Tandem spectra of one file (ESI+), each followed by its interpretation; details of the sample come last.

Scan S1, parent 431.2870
strong (>30%): 70.0660 [C4H8N+] 72.0815 [C4H10N+] 89.0605 [C4H9O2+] 107.0496 [C7H7O+] 110.0719 [C5H8N3+] 156.0772 [C6H10N3O2+] 167.0704 [C9H11O3+] 415.2552 431.2861 [precursor]
medium (5-30%): 86.0970 [C5H12N+]
Likely formula C20H38N4O6 ([M+H]+, ion C20H39N4O6+). This scan alone may not settle the call. Observed at 8.8 min.

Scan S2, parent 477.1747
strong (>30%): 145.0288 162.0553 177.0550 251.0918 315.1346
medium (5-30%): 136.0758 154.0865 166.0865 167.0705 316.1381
Fragments with one fitting formula: 154.0865 C8H12NO2+, 136.0758 C8H10NO+. Ranked ion formulas (unconfirmed): C23H26N4NaO6+, score 0.10. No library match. Observed at 8.7 min.

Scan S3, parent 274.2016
strong (>30%): 215.1282 [C11H19O4+] 274.2026 [precursor]
medium (5-30%): 67.0551 [C5H7+] 81.0706 [C6H9+] 95.0862 [C7H11+] 101.0603 [C5H9O2+] 165.0917 216.1317 221.1541 [C14H21O2+] 257.1304
Likely formula C14H24O4 ([M+NH4]+, ion C14H28NO4+). Observed at 8.8 min.

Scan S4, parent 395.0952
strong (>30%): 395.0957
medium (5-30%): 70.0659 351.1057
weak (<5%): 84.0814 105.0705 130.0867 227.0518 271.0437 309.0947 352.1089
Mass differences fit CO2 to 351.1057, C3H2O3 to 309.0947. Fragments with one fitting formula: 130.0867 C6H12NO2+, 105.0705 C8H9+, 84.0814 C5H10N+. No formula scored well. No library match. Observed at 8.7 min.

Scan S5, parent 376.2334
strong (>30%): 84.0815 [C5H10N+] 376.2340 [precursor]
medium (5-30%): 85.0847 144.1023 [C7H14NO2+]
weak (<5%): 85.0291 [C4H5O2+] 109.0289 127.0394 270.1351 288.1445 [C13H22NO6+] 345.1073
Ion formula probably C18H34NO7+. Observed at 8.8 min.

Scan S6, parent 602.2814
strong (>30%): 167.0705 [C9H11O3+] 405.1916 [C22H29O7+]
medium (5-30%): 131.0495 [C9H7O+] 161.0600 [C10H9O2+] 163.0756 [C10H11O2+] 168.0740 193.0863 [C11H13O3+] 387.1807 406.1949 423.2022 [C22H31O8+]
[M+NH4]+ of C28H40O13; a weak lead is COc1cc(CC(CO)C(COC2OC(CO)C(O)C(O)C2O)Cc2cc(OC)c(O)c(OC)c2)cc(OC)c1O or something close to it. Class: Lignan glycosides. Observed at 8.8 min.
Structure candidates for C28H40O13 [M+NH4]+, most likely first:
- COc1cc(CC(CO)C(COC2OC(CO)C(O)C(O)C2O)Cc2cc(OC)c(O)c(OC)c2)cc(OC)c1O: 0.23
- COCC(Cc1cc(OC)c(O)c(OC)c1)C(COC1OC(CO)C(O)C(O)C1O)Cc1cc(O)c(O)c(OC)c1: 0.04
- COc1cc(CC(CO)C(CO)Cc2cc(OC)c(OC3OC(CO)C(O)C(O)C3O)c(OC)c2)cc(OC)c1O: 0.03
- not listed: 0.70

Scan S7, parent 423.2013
strong (>30%): 167.0707 [C9H11O3+]
medium (5-30%): 107.0496 [C7H7O+] 131.0491 [C9H7O+] 163.0757 [C10H11O2+] 168.0741 172.1334 193.0862 [C11H13O3+] 227.1647 [C13H23O3+] 355.1542 423.2028 [precursor]
Likely formula C22H30O8 ([M+H]+, ion C22H31O8+). Observed at 8.8 min.
Structure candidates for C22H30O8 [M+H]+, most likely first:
- 5,5'-Dimethoxysecoisolariciresinol, COc1cc(CC(CO)C(CO)Cc2cc(OC)c(O)c(OC)c2)cc(OC)c1O: 0.31
- not listed: 0.69

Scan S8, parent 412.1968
strong (>30%): 84.0815 [C5H10N+] 412.1978 [precursor]
medium (5-30%): 85.0848 144.1022 [C7H14NO2+]
weak (<5%): 70.0660 85.0291 124.0761 142.0865 270.1336 288.1447 [C13H22NO6+]
Likely formula C20H29NO8 ([M+H]+, ion C20H30NO8+). Observed at 8.8 min.

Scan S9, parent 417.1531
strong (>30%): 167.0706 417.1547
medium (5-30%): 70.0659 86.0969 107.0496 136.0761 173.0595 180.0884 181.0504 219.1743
Fragments with one fitting formula: 136.0761 C8H10NO+, 107.0496 C7H7O+, 86.0969 C5H12N+. No formula scored well. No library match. Observed at 8.8 min.

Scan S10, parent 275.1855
strong (>30%): 95.0863 [C7H11+] 107.0497 [C7H7O+] 216.1319 257.1285
medium (5-30%): 67.0549 [C5H7+] 81.0705 [C6H9+] 109.1016 [C8H13+] 215.1276 221.1537 [C14H21O2+] 239.1640
Likely formula C14H26O5 ([M+H]+, ion C14H27O5+). Observed at 8.8 min.

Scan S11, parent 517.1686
strong (>30%): 205.0475 [C9H10NaO4+] 517.1686 [precursor]
weak (<5%): 107.0496 206.0508 218.0556 249.0739 293.0997 307.1161 [C14H20NaO6+] 308.1190 442.1232
Likely formula C24H30O11 ([M+Na]+, ion C24H30NaO11+). Observed at 8.7 min.

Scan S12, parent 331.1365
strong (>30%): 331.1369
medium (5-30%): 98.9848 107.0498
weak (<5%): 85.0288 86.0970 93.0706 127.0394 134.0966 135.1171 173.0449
Fragments with one fitting formula: 135.1171 C10H15+, 134.0966 C9H12N+, 127.0394 C6H7O3+, 107.0498 C7H7O+, 93.0706 C7H9+, 86.0970 C5H12N+, 85.0288 C4H5O2+. No formula scored well. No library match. Observed at 8.7 min.

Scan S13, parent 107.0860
strong (>30%): 79.0549 [C6H7+] 80.0502 91.0549 [C7H7+] 105.0704 107.0861 [precursor]
medium (5-30%): 53.0395 [C4H5+] 65.0394 [C5H5+] 81.0342 92.0579
weak (<5%): 67.0549 [C5H7+]
Ion formula probably C8H11+. Observed at 8.8 min.

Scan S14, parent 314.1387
strong (>30%): 162.0553 [C9H8NO2+]
medium (5-30%): 110.0971 [C7H12N+] 120.0447 [C7H6NO+] 121.0652 [C8H9O+] 136.0760 [C8H10NO+] 137.0601 [C8H9O2+] 138.0917 [C8H12NO+] 154.0867 [C8H12NO2+] 166.0867 [C9H12NO2+] 297.1233
Likely formula C18H19NO4 ([M+H]+, ion C18H20NO4+). Observed at 8.7 min.

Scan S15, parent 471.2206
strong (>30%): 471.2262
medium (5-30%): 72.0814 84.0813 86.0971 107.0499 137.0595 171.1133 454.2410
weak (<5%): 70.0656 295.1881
Mass differences fit C6H8O6 to 295.1881. Fragments with one fitting formula: 171.1133 C8H15N2O2+, 107.0499 C7H7O+, 86.0971 C5H12N+, 84.0813 C5H10N+, 72.0814 C4H10N+, 70.0656 C4H8N+. No formula scored well. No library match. Observed at 8.7 min.

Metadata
Sample origin: Cyrtopodium glutiniferum
Instrument: Q Exactive Plus
Preparation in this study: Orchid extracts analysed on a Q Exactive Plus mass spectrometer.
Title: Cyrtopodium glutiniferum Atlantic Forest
